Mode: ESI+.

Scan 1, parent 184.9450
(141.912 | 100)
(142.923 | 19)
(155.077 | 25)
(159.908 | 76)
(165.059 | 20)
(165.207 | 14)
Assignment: Likely inorganic or metal-containing ion. (p = 0.65). tR 3.5 min.

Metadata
Species: Fungi
Instrument: amaZon X
Preparation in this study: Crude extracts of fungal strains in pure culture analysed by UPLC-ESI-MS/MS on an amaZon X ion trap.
Run details: setting: root endosphere isolate; method: UPLC-ESI-MS/MS, amaZon X; material: crude extract of pure fungal culture
Project: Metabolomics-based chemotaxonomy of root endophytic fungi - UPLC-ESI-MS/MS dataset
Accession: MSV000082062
